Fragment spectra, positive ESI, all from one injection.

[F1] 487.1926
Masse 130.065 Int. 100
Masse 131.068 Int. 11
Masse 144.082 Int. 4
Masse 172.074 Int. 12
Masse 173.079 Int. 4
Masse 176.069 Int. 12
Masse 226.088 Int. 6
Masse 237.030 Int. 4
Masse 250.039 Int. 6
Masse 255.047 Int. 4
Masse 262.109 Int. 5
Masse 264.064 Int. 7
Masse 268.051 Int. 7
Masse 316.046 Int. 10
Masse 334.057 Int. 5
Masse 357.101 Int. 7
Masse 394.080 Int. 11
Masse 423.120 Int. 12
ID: Ion formula probably C21H31N2O11+. Another ion of the same compound would help confirm this. RT = 2.7 min.
Peaks:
  130.065: C9H8N+
  250.039: C4H12NO11+
  264.064: C16H10NO3+

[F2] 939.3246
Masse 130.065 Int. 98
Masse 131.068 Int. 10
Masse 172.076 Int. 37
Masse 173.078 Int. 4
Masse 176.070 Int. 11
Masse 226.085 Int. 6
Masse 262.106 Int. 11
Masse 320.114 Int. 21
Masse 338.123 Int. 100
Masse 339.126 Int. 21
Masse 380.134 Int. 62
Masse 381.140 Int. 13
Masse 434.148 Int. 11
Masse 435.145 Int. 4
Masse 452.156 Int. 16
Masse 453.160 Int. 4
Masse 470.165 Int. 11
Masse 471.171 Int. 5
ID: C42H55N2O22+; most likely C21H27NO11 as [2M+H]+. No structure assigned. Another ion of the same compound would help confirm this. RT = 2.7 min.
Peaks:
  130.065: C9H8N+
  172.076: C11H10NO+
  176.070: C10H10NO2+
  226.085: C14H12NO2+
  262.106: C14H16NO4+
  320.114: C16H18NO6+
  338.123: C16H20NO7+
  380.134: C18H22NO8+
  434.148: C24H22N2O6+•
  452.156: C21H26NO10+
  470.165: C21H28NO11+

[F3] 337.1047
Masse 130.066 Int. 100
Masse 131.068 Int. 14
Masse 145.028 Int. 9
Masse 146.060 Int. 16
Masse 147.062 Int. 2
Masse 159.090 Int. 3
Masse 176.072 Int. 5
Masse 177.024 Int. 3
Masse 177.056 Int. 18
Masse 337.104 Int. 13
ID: Composition C18H18NaO5+; not identified further. Another ion of the same compound would help confirm this. Much of the strong signal is not assigned to this ion. RT = 2.7 min

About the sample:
Source given for the study: food metagenome
Instrument: maXis
Preparation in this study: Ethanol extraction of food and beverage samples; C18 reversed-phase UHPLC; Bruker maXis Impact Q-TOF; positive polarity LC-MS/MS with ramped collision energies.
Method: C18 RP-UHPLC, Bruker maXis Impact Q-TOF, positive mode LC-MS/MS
Material: food and beverage
Extract: ethanol
Study: Global Foodomics dataset 3500
